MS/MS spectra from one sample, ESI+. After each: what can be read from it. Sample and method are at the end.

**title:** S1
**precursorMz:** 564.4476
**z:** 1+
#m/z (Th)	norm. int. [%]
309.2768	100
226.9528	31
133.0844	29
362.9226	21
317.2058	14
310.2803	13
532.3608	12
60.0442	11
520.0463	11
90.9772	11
Best ion formula, uncertain: C30H62NO8+. Retention time: 22.3 min.

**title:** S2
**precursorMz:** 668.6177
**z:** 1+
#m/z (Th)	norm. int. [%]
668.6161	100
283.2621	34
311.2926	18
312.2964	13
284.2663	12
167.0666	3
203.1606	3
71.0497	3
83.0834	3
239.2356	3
Best ion formula, uncertain: C41H82NO5+. A better scan would help confirm this. Confidence 0.82. Retention time: 21.7 min.
Assigned peaks: 668.6161 precursor; 311.2926 C20H39O2+; 283.2621 C18H35O2+; 239.2356 C16H31O+; 71.0497 C4H7O+

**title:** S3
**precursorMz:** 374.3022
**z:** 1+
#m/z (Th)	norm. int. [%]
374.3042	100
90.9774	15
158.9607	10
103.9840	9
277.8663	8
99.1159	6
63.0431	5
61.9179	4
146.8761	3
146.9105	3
Small ions: 99.1159 C7H15+, 63.0431 C2H7O2+. Retention time: 20.8 min.

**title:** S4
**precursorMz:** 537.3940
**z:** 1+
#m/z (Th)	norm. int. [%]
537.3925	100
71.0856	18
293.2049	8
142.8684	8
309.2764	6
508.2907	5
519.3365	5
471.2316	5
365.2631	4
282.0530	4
Best ion formula, uncertain: C35H53O4+. Retention time: 22.5 min.

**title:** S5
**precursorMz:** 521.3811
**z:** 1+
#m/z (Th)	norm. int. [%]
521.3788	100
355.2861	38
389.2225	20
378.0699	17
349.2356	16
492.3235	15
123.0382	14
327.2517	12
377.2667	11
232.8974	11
Unknown. Retention time: 19.7 min.

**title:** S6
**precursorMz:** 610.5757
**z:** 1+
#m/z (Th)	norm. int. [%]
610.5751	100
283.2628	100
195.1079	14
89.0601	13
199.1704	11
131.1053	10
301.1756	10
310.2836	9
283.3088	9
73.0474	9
Best ion formula, uncertain: C38H76NO4+. Confidence 0.69. Retention time: 21.3 min.
Assigned peaks: 610.5751 precursor; 283.2628 C18H35O2+
Ranked candidates for C38H76NO4 [M]+: bis(2-hexadecanoyloxyethyl)-dimethylazanium, CCCCCCCCCCCCCCCC(=O)OCC[N+](C)(C)CCOC(=O)CCCCCCCCCCCCCCC, p=0.20; none of these, p=0.80

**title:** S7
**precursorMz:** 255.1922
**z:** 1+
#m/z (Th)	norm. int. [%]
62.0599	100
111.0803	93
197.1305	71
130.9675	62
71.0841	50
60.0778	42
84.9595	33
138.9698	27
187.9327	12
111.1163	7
Small ions: 62.0599 C2H8NO+. Retention time: 19.0 min.

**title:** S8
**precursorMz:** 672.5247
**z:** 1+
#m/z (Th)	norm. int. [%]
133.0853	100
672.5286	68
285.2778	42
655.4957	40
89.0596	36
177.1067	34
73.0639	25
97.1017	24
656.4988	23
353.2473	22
Ion C34H74NO11+, likely [M+NH4]+ of C34H70O11; structure open. Likely class: Organooxygen compounds. Confidence 0.75. Retention time: 21.9 min.
Assigned peaks: 672.5286 precursor; 655.4957 C34H71O11+; 353.2473 C24H33O2+; 285.2778 C18H37O2+; 133.0853 C6H13O3+; 97.1017 C7H13+; 89.0596 C4H9O2+; 73.0639 C4H9O+
Ranked candidates for C34H70O11 [M+NH4]+: CCCCCCCCCCCCCCOCCOCCOCCOCCOCCOCCOCCOCCOCCOCCO, p=0.20; none of these, p=0.80

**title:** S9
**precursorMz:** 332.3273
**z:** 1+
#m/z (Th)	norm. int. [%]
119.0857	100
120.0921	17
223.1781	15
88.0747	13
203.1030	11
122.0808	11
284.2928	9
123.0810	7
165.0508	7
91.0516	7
Small ions: 123.0810 C8H11O+, 122.0808 C4H12NO3+, 119.0857 C9H11+, 88.0747 C4H10NO+. Retention time: 18.6 min.

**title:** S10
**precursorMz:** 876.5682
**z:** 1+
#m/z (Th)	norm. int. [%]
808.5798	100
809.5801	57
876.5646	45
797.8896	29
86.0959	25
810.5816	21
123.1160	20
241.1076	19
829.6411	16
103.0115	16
Small ions: 123.1160 C9H15+, 86.0959 C5H12N+. Possible markers: 86.0959 (leucine or isoleucine immonium). Retention time: 19.1 min.

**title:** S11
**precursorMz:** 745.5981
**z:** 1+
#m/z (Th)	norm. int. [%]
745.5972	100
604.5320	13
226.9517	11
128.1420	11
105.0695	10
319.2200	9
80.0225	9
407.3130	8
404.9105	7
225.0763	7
Small ions: 105.0695 C8H9+. Retention time: 22.2 min.

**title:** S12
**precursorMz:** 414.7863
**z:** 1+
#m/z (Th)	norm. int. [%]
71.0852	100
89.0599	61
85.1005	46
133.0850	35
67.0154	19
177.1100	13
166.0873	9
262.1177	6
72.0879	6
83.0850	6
Small ions: 89.0599 C4H9O2+, 85.1005 C6H13+, 83.0850 C6H11+, 71.0852 C5H11+. Possible markers: 89.0599 (polyethylene glycol unit). Retention time: 20.3 min.

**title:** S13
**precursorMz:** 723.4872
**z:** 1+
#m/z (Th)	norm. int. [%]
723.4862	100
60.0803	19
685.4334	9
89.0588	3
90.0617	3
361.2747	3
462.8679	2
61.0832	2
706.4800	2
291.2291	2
Small ions: 89.0588 C4H9O2+, 60.0803 C3H10N+. Possible markers: 89.0588 (polyethylene glycol unit). Retention time: 20.6 min.

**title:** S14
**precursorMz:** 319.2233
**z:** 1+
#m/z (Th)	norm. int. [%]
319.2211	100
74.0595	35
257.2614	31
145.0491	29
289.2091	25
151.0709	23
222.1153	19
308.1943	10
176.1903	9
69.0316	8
Small ions: 74.0595 C3H8NO+. Retention time: 18.8 min.

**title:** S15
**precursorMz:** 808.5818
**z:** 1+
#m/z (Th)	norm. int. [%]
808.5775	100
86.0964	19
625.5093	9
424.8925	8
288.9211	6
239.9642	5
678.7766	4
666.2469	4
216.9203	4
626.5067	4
Tentatively the lipid PC 36:2 (C44H84NO8P, [M+Na]+). Retention time: 19.6 min.

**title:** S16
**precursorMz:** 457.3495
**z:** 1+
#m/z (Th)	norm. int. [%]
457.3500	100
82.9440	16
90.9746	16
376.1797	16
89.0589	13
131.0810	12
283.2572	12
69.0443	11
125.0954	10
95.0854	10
Small ions: 131.0810 C5H11N2O2+, 95.0854 C7H11+, 89.0589 C4H9O2+, 69.0443 C3H5N2+. Possible markers: 89.0589 (polyethylene glycol unit). Retention time: 22.0 min.

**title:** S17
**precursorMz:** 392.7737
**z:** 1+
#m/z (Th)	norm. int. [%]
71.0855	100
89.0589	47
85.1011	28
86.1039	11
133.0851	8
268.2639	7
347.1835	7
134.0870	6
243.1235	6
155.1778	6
Small ions: 89.0589 C4H9O2+, 85.1011 C6H13+, 71.0855 C5H11+. Possible markers: 89.0589 (polyethylene glycol unit). Retention time: 20.2 min.

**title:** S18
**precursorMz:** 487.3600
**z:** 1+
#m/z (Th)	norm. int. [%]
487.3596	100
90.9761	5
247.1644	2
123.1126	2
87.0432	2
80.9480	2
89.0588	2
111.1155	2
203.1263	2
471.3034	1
Small ions: 89.0588 C4H9O2+, 87.0432 C4H7O2+. Possible markers: 89.0588 (polyethylene glycol unit). Retention time: 21.1 min.

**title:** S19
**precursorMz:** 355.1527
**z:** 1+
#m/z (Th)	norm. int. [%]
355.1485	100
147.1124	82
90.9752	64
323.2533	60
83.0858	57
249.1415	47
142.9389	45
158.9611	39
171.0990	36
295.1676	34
Small ions: 147.1124 C6H15N2O2+, 83.0858 C6H11+. Retention time: 21.7 min.

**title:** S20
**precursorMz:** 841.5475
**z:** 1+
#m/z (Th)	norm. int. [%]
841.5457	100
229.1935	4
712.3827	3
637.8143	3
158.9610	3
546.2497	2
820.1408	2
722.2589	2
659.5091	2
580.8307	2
Best ion formula, uncertain: C40H82NaO16+. This ion alone may not settle the call. Retention time: 19.9 min.

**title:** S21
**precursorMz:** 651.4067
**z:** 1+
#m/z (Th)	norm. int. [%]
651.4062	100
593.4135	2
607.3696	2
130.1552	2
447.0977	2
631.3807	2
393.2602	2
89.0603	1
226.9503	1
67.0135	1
Best ion formula, uncertain: C31H64KO11+. This ion alone may not settle the call. Retention time: 20.3 min.

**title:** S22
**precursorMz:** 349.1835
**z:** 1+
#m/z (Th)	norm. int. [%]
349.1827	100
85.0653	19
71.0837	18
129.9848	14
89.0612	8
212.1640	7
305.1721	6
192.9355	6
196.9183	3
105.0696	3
Small ions: 105.0696 C8H9+, 85.0653 C5H9O+. Retention time: 20.8 min.

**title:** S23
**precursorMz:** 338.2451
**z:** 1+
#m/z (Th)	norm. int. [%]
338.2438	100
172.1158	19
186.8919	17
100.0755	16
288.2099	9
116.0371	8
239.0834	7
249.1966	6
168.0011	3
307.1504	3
Best ion formula, uncertain: C18H37KNO2+. This ion alone may not settle the call. Retention time: 19.0 min.

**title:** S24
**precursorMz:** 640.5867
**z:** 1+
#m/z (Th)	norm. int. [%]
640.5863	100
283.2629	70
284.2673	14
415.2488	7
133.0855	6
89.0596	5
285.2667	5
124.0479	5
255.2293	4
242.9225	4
Best ion formula, uncertain: C39H78NO5+. Confidence 0.84. Retention time: 21.2 min.
Assigned peaks: 640.5863 precursor; 283.2629 C18H35O2+

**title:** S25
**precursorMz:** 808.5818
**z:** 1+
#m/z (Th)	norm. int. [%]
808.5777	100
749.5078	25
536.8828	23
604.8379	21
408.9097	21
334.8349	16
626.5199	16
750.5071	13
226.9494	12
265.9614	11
Best ion formula, uncertain: C44H84NNaO8P+. Retention time: 19.1 min.

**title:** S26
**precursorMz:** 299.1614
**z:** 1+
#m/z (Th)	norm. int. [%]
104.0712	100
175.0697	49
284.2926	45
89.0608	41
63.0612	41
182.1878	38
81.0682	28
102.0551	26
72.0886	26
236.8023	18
Small ions: 104.0712 C4H10NO2+, 102.0551 C4H8NO2+. Retention time: 18.9 min.

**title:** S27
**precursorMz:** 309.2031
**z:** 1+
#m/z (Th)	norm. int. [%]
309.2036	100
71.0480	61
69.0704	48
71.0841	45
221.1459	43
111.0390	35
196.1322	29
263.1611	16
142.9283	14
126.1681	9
Best ion formula, uncertain: C16H30NaO4+. Retention time: 20.2 min.

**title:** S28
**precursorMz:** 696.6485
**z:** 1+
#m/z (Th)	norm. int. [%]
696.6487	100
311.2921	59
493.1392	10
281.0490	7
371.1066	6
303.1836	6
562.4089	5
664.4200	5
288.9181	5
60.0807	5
Best ion formula, uncertain: C43H86NO5+. Retention time: 22.5 min.

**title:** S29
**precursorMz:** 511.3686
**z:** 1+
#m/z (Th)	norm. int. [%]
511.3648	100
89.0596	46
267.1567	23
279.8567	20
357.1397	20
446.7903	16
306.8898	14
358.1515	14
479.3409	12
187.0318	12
Precursor loses CH4O to 479.3409. Small ions: 89.0596 C4H9O2+. Possible markers: 89.0596 (polyethylene glycol unit). Retention time: 22.2 min.

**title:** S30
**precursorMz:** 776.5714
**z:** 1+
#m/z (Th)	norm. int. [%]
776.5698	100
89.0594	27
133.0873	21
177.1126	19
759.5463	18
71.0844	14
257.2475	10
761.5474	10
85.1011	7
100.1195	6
Likely CCCCCCCCCCCCOCCOCCOCCOCCOCCOCCOCCOCCOCCOCCOCCOCCOCCO or a close isomer (C38H78O14, [M+NH4]+). Confidence 0.71. Retention time: 21.0 min.
Assigned peaks: 776.5698 precursor; 759.5463 C38H79O14+; 257.2475 C16H33O2+; 177.1126 C8H17O4+; 89.0594 C4H9O2+; 85.1011 C6H13+; 71.0844 C5H11+
Ranked candidates for C38H78O14 [M+NH4]+: CCCCCCCCCCCCOCCOCCOCCOCCOCCOCCOCCOCCOCCOCCOCCOCCOCCO, p=0.71; none of these, p=0.29

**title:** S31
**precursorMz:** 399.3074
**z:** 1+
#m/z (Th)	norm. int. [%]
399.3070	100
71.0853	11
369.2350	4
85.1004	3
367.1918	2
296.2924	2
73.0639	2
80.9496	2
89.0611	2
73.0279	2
Small ions: 85.1004 C6H13+, 73.0279 C3H5O2+, 71.0853 C5H11+. Retention time: 21.0 min.

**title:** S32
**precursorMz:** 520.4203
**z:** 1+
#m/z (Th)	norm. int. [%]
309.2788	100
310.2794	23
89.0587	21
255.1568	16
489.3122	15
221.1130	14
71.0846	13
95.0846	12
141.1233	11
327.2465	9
Small ions: 95.0846 C7H11+, 89.0587 C4H9O2+, 71.0846 C5H11+. Possible markers: 89.0587 (polyethylene glycol unit). Retention time: 22.3 min.

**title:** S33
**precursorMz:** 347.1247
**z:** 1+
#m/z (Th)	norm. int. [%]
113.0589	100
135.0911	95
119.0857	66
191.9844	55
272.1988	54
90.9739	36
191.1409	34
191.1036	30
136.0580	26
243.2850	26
Small ions: 135.0911 C8H11N2+, 119.0857 C9H11+. Retention time: 18.6 min.

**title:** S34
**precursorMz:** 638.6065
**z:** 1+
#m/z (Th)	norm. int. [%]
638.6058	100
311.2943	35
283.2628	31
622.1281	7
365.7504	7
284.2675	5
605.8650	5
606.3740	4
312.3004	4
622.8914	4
Best ion formula, uncertain: C40H80NO4+. Confidence 0.81. Retention time: 21.8 min.
Assigned peaks: 638.6058 precursor; 311.2943 C20H39O2+; 283.2628 C18H35O2+

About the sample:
Species: Homo sapiens
MS platform: 6540 Q-TOF LC/MS
Time: 16 h
Material: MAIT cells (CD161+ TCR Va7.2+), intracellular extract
Treatment: IL-12/IL-18 cytokines
Data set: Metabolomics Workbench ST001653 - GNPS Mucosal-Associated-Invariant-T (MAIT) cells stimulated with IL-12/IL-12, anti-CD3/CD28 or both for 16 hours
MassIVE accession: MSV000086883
